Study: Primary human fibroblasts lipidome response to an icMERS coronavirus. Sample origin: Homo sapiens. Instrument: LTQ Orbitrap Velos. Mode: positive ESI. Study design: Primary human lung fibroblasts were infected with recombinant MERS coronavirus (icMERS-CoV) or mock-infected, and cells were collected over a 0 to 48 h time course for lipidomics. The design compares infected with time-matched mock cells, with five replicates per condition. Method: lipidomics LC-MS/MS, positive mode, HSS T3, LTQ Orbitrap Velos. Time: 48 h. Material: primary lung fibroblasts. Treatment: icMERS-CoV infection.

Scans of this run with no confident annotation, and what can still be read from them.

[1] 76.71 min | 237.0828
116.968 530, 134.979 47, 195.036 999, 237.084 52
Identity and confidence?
Likely calcium adduct ion: CaC8H21O3S+.

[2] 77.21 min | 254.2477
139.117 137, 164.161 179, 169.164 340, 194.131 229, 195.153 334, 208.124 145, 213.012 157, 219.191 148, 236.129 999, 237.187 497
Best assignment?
Best ion formula, uncertain: C16H32NO+. Some main peaks are unassigned, so the spectrum may be mixed.

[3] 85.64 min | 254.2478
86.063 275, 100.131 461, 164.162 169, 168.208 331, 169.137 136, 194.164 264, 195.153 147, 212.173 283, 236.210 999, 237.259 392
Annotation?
Best ion formula, uncertain: C16H32NO+. Some main peaks are unassigned, so the spectrum may be mixed.

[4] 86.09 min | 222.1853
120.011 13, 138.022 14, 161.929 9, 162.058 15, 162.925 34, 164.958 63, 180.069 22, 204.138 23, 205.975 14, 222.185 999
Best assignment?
Best ion formula, uncertain: C14H24NO+.

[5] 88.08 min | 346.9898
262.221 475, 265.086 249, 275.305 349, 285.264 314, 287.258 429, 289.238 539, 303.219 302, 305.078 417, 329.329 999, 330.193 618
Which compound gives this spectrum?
Unknown.

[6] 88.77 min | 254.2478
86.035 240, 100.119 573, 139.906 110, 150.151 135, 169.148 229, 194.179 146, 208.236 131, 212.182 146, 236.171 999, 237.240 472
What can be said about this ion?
Best ion formula, uncertain: C16H32NO+. Some main peaks are unassigned, so the spectrum may be mixed.

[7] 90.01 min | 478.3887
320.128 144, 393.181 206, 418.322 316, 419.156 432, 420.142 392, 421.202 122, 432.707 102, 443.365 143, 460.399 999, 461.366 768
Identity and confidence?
Best ion formula, uncertain: C29H52NO4+. A better scan would help confirm this. Some main peaks are unassigned, so the spectrum may be mixed.
